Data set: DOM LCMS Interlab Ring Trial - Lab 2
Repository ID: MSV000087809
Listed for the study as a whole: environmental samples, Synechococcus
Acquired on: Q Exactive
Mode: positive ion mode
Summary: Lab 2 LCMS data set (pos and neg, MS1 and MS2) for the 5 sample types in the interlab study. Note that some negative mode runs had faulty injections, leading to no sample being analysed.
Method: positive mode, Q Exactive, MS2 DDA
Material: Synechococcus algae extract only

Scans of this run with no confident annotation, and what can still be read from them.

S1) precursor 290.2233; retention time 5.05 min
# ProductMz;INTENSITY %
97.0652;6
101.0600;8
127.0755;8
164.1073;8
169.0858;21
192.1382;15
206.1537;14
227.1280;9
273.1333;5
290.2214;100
By mass alone: 164.1073 C10H14NO+, 97.0652 C6H9O+. No confident formula. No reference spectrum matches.

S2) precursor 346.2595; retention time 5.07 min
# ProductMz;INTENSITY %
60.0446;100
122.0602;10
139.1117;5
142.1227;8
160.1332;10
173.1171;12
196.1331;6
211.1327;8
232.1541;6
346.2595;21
Tentative formulas, best first: C18H36NO5+, score 0.72. Under C18H36NO5+: main product ions: 232.1541 C11H22NO4+, 173.1171 C9H17O3+, 160.1332 C8H18NO2+, 142.1227 C8H16NO+, 139.1117 C9H15O+, 122.0602 C7H8NO+, 60.0446 C2H6NO+. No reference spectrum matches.

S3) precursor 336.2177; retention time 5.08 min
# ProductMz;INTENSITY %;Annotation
97.0651;14;C6H9O+
99.0444;6;C5H7O2+
101.0601;12;C5H9O2+
115.0756;11;C6H11O2+
123.0804;9;
286.1806;7;C18H24NO2+ (loss of CH6O2)
295.1156;17;
304.1909;20;C18H26NO3+ (loss of CH4O)
318.2066;18;C19H28NO3+ (loss of H2O)
336.2177;100;C19H30NO4+ (precursor)
C19H30NO4+; most likely C19H29NO4 as [M+H]+. No structure assigned. Confidence 0.83.

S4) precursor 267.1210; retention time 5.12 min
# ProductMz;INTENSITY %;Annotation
98.9844;13;
99.0444;8;C5H7O2+ (loss of C7H13NaO3)
109.0648;9;C7H9O+ (loss of C5H11NaO4)
123.0804;14;
191.1059;10;C12H15O2+ (loss of H5NaO3)
209.1171;9;C12H17O3+ (loss of H3NaO2)
226.2166;9;
249.1104;14;C12H18NaO4+ (loss of H2O)
249.1479;16;
267.1208;100;C12H20NaO5+ (precursor)
Tentative composition C12H20NaO5+. This spectrum alone may not be enough to confirm it. Confidence 0.59.

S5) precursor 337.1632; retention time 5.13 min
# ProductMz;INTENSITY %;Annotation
101.0602;4;C5H9O2+
123.0806;5;
223.0946;7;C10H16NaO4+ (loss of C6H10O2)
233.1135;4;
249.1460;16;C13H22NaO3+ (loss of C3H4O3)
291.1565;9;C15H24NaO4+ (loss of CH2O2)
305.1933;8;
319.1518;5;C16H24NaO5+ (loss of H2O)
319.2069;5;
337.1625;100;C16H26NaO6+ (precursor)
Tentative composition C16H26NaO6+. Confidence 0.57.

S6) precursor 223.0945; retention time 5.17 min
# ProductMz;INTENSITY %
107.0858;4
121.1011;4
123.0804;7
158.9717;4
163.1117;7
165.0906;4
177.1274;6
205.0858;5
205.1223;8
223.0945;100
By mass alone: 163.1117 C11H15O+, 107.0858 C8H11+. No confident formula. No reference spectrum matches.

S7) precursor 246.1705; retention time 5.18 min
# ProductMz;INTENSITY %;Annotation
109.0650;89;C7H9O+ (loss of C5H15NO3)
123.0805;22;
133.1009;27;C10H13+ (loss of C2H11NO4)
135.0807;20;C9H11O+ (loss of C3H13NO3)
151.1116;26;C10H15O+ (loss of C2H9NO3)
169.0858;100;C9H13O3+ (loss of C3H11NO)
183.1369;24;
193.1223;44;C12H17O2+ (loss of 2 H2O + NH3)
211.1329;59;C12H19O3+ (loss of H2O + NH3)
229.1067;26;
C12H24NO4+; most likely C12H20O4 as [M+NH4]+. No structure assigned. Confidence 0.90.

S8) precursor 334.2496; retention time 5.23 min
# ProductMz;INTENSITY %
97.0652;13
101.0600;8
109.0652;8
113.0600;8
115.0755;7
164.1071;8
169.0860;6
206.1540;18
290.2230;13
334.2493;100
By mass alone: 164.1071 C10H14NO+, 115.0755 C6H11O2+, 113.0600 C6H9O2+, 109.0652 C7H9O+, 101.0600 C5H9O2+, 97.0652 C6H9O+. Tentative formulas, best first: C19H32N3O2+, score 0.26. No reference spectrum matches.

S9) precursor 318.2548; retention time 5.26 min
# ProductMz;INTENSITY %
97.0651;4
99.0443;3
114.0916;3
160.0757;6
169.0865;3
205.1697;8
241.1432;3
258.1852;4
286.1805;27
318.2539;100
By mass alone: 114.0916 C6H12NO+, 99.0443 C5H7O2+, 97.0651 C6H9O+. No confident formula. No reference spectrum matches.

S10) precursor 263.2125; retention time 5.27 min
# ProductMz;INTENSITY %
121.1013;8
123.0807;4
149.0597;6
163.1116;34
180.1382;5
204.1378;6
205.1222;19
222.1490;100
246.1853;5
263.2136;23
By mass alone: 163.1116 C11H15O+. No confident formula. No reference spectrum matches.

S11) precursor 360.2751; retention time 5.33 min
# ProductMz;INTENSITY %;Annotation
95.0858;16;C7H11+
97.0652;7;C6H9O+
97.1016;12;C7H13+
123.0805;7;
140.1068;51;C8H14NO+
214.1439;16;C11H20NO3+ (loss of C8H18O2)
215.1282;6;C11H19O4+ (loss of C8H19NO)
232.1545;100;C11H22NO4+ (loss of C8H16O)
319.1499;6;
360.2706;23;C19H38NO5+ (precursor)
C19H38NO5+; most likely C19H37NO5 as [M+H]+. No structure assigned. Confidence 0.72.

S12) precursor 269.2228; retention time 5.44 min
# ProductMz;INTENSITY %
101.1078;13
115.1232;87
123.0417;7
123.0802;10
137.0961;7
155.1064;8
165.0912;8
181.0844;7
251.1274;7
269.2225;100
By mass alone: 115.1232 C6H15N2+, 101.1078 C5H13N2+. Tentative formulas, best first: C15H29N2O2+, score 0.30. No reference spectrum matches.

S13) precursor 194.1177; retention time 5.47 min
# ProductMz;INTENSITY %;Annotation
58.0653;12;C3H8N+ (loss of C8H8O2)
107.0489;2;C7H7O+ (loss of C4H9NO)
130.0166;6;
135.0439;34;C8H7O2+ (loss of C3H9N)
148.0273;2;
153.0327;2;
166.1224;2;C10H16NO+ (loss of CO)
176.1060;2;
176.1431;2;
194.1172;100;C11H16NO2+ (precursor)
[M]+ of C11H16NO2; a weak lead is (4-carboxyphenyl)methyl-trimethylazanium, C[N+](C)(C)Cc1ccc(C(=O)O)cc1 or something close to it. Confidence 0.52.
Structure candidates for C11H16NO2 [M]+, most likely first: (4-carboxyphenyl)methyl-trimethylazanium, C[N+](C)(C)Cc1ccc(C(=O)O)cc1 (0.34) | (3-carboxyphenyl)methyl-trimethylazanium, C[N+](C)(C)Cc1cccc(C(=O)O)c1 (0.06) | other (0.60)

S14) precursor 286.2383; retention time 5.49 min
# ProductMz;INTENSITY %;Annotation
95.0858;3;
100.1123;32;C6H14N+ (loss of C10H18O3)
109.1014;9;C8H13+ (loss of C8H19NO3)
111.0443;4;
114.1279;100;C7H16N+ (loss of C9H16O3)
154.1226;30;C9H16NO+ (loss of C7H16O2)
172.1331;91;C9H18NO2+ (loss of C7H14O)
251.1286;5;
269.1385;4;
286.2422;15;
C16H32NO3+; most likely C16H31NO3 as [M+H]+. No structure assigned. Confidence 0.70.

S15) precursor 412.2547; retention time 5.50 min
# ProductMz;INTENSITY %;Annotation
59.0493;99;C3H7O+
87.0442;6;C4H7O2+
103.0757;54;C5H11O2+
115.0394;7;C5H7O3+
147.1016;100;C7H15O3+
165.1121;11;C7H17O4+
173.0807;64;C8H13O4+
205.1434;9;C10H21O4+
211.1331;6;C12H19O3+
281.1951;10;C13H29O6+ (loss of C5H9NO3)
Tentative composition C18H38NO9+. Confidence 0.58.

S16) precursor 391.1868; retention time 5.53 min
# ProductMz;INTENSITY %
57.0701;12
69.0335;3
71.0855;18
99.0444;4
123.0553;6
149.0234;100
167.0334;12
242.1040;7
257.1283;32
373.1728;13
Tentative formulas, best first: C20H27N2O6+, score 0.86. Top candidate: [M+H]+ of C20H26N2O6. Under C20H27N2O6+: fragment formulas: 257.1283 C15H17N2O2+, 167.0334 C8H7O4+, 149.0234 C8H5O3+, 123.0553 C6H7N2O+, 71.0855 C5H11+, 57.0701 C4H9+. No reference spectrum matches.

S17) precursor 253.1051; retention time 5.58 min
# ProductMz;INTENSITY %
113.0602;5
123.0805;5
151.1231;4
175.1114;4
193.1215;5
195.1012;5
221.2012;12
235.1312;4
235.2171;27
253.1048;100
The ion is C11H18NaO5+. Another ion of the same compound would help confirm this.

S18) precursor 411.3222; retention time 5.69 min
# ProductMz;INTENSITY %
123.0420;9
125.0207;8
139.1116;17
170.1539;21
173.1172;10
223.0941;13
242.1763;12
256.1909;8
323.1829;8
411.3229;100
By mass alone: 173.1172 C9H17O3+, 170.1539 C10H20NO+, 139.1116 C9H15O+. No confident formula. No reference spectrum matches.

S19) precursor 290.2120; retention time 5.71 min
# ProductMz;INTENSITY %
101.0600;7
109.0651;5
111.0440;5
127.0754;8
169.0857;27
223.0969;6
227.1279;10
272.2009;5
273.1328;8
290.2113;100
Tentative composition C18H28NO2+.

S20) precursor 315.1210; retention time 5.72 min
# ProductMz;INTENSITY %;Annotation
93.0702;41;C7H9+
95.0858;49;C7H11+
97.0652;100;C6H9O+
99.0446;54;C5H7O2+
109.0651;65;C7H9O+
121.1013;49;
123.0807;59;
137.0961;50;
169.0859;60;C9H13O3+ (loss of C4H11KO3)
315.1213;72;C13H24KO6+ (precursor)
C13H24KO6+; most likely C13H24O6 as [M+K]+. No structure assigned. Another ion of the same compound would help confirm this. Confidence 0.85.

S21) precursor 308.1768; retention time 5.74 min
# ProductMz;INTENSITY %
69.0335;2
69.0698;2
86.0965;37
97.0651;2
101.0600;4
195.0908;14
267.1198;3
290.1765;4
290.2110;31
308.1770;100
By mass alone: 101.0600 C5H9O2+, 97.0651 C6H9O+, 86.0965 C5H12N+, 69.0698 C5H9+, 69.0335 C4H5O+. Possible markers: 86.0965 (leucine or isoleucine immonium). No confident formula. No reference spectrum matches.

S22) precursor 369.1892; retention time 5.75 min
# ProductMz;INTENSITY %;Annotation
109.1013;9;C8H13+
123.0417;30;C5H8NaO2+
123.0805;15;
137.0576;10;C6H10NaO2+
181.0831;21;C8H14NaO3+ (loss of C9H16O4)
197.0790;25;C8H14NaO4+ (loss of C9H16O3)
209.0781;34;C9H14NaO4+ (loss of C8H16O3)
237.1098;11;C11H18NaO4+ (loss of C6H12O3)
309.1676;28;C15H26NaO5+ (loss of C2H4O2)
369.1877;100;C17H30NaO7+ (precursor)
C17H30NaO7+; most likely C17H30O7 as [M+Na]+. No structure assigned. A better scan would help confirm this. Confidence 0.73.

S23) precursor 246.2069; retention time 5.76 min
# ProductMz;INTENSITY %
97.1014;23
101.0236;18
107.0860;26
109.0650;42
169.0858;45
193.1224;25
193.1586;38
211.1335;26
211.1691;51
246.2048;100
Mass differences fit H2O + NH3 to 211.1691. By mass alone: 97.1014 C7H13+. No confident formula. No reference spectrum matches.

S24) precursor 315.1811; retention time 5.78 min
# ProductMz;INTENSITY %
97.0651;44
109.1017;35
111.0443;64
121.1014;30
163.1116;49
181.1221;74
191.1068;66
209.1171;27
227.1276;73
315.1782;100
Tentative formulas, best first: C16H27O6+, score 0.84. Under C16H27O6+: fragments: 227.1276 C12H19O4+, 209.1171 C12H17O3+, 181.1221 C11H17O2+, 163.1116 C11H15O+, 111.0443 C6H7O2+, 109.1017 C8H13+, 97.0651 C6H9O+. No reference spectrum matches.

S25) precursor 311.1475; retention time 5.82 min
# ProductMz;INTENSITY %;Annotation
99.0444;11;C5H7O2+
107.0857;10;C8H11+
111.0807;10;C7H11O+
123.0418;27;C5H8NaO2+ (loss of C9H16O4)
123.0805;23;
137.0575;12;C6H10NaO2+ (loss of C8H14O4)
181.0832;9;C8H14NaO3+ (loss of C6H10O3)
237.1098;19;C11H18NaO4+ (loss of C3H6O2)
275.2005;11;
311.1465;100;C14H24NaO6+ (precursor)
C14H24NaO6+; most likely C14H24O6 as [M+Na]+. No structure assigned. Another ion of the same compound would help confirm this. Confidence 0.90.

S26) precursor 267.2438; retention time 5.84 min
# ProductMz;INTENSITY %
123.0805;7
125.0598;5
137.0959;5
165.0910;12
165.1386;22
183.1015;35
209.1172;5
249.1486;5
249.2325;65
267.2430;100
Mass differences fit H2O to 249.2325. By mass alone: 165.1386 C10H17N2+. No confident formula. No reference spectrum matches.

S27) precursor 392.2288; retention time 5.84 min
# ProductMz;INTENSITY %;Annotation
83.0855;23;C6H11+
97.0651;70;C6H9O+
99.0444;42;C5H7O2+
101.0601;40;C5H9O2+
111.0808;28;C7H11O+
113.0599;54;C6H9O2+
115.0753;29;C6H11O2+
123.0804;31;
124.0394;100;
149.0234;30;C8H5O3+
Tentative composition C18H34NO8+. Confidence 0.64.

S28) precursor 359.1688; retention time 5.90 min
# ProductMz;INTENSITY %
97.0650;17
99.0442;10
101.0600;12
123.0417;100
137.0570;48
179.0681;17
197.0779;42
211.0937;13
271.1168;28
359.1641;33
By mass alone: 101.0600 C5H9O2+, 99.0442 C5H7O2+, 97.0650 C6H9O+. Tentative formulas, best first: C15H28NaO8+, score 0.08. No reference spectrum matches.

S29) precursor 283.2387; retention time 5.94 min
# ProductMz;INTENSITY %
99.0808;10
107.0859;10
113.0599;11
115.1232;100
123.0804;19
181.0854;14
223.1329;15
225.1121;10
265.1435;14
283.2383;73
Tentative formulas, best first: C16H31N2O2+, score 0.76. Under C16H31N2O2+: assigned ions: 115.1232 C6H15N2+, 113.0599 C6H9O2+, 107.0859 C8H11+, 99.0808 C6H11O+. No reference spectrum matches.

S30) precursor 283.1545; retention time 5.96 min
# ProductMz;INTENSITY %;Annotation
81.0700;30;C6H9+
95.0857;20;C7H11+ (loss of C8H12O5)
97.0652;23;C6H9O+ (loss of C9H14O4)
99.0807;43;C6H11O+ (loss of C9H12O4)
113.0599;20;C6H9O2+ (loss of C9H14O3)
115.1232;100;
123.0806;54;
205.1226;19;C13H17O2+ (loss of C2H6O3)
265.1438;26;C15H21O4+ (loss of H2O)
283.1526;65;C15H23O5+ (precursor)
C15H23O5+; most likely C15H22O5 as [M+H]+. No structure assigned. Confidence 0.84.
Structure candidates for C15H22O5 [M+H]+, most likely first: artemisinin, CC1CCC2C(C)C(=O)OC3OC4(C)CCC1C32OO4 (0.45) | CC1CCC2CC(=O)OC3(C)OC4(C)CCC1C23OO4 (0.16) | CC1CCC23OOC(C)(O2)C2OC3(C1)C(C)C(=O)C2C (0.11) | CC1COC2OC3(C)CCC4C(C)C(=O)CC1C24OO3 (0.05) | CC1CCC2C(C)C(=O)OC3OC(C)C4CC1C32OO4 (0.04) | other (0.19)

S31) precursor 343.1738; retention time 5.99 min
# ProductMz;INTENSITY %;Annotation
97.0652;8;C6H9O+
123.0417;38;C5H8NaO2+
137.0573;28;C6H10NaO2+
138.0651;10;
181.0837;18;C8H14NaO3+ (loss of C7H14O4)
183.0627;29;C7H12NaO4+ (loss of C8H16O3)
197.0783;14;C8H14NaO4+ (loss of C7H14O3)
211.0942;23;C9H16NaO4+ (loss of C6H12O3)
255.1205;39;C11H20NaO5+ (loss of C4H8O2)
343.1728;100;C15H28NaO7+ (precursor)
Tentative composition C15H28NaO7+. Confidence 0.59.

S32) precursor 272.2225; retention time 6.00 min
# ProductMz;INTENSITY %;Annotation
109.1015;73;C8H13+ (loss of C7H17NO3)
111.0444;100;C6H7O2+ (loss of C9H23NO)
127.1122;33;C8H15O+ (loss of C7H15NO2)
167.1066;70;
181.1227;28;
191.1429;26;C13H19O+ (loss of C2H11NO2)
209.1180;33;
209.1533;53;C13H21O2+ (loss of C2H9NO)
237.1131;37;
255.1226;78;
C15H30NO3+; most likely C15H29NO3 as [M+H]+. No structure assigned. Confidence 0.86.
Structure candidates for C15H29NO3 [M+H]+, most likely first: 2-(dodecanoylamino)propanoic acid, CCCCCCCCCCCC(=O)NC(C)C(=O)O (0.43) | other (0.57)

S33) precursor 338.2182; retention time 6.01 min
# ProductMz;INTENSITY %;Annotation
59.0494;18;C3H7O+
95.0859;38;C7H11+
97.0651;57;C6H9O+
99.0443;20;C5H7O2+
101.0602;40;C5H9O2+
113.0600;33;C6H9O2+
123.0805;23;
131.0703;48;C6H11O3+
288.1966;21;
320.2224;100;
C15H32NO7+; most likely C15H28O7 as [M+NH4]+. No structure assigned. Confidence 0.91.

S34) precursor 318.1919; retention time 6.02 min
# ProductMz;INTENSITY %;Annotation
97.0651;70;C6H9O+
99.0443;82;C5H7O2+
101.0600;42;C5H9O2+
113.0600;18;C6H9O2+
115.0755;43;C6H11O2+
123.0803;21;
157.0861;33;C8H13O3+ (loss of C7H15NO3)
169.0857;18;C9H13O3+ (loss of C6H15NO3)
286.1187;23;
300.2324;100;
C15H28NO6+; most likely C15H24O6 as [M+NH4]+. No structure assigned. Confidence 0.85.
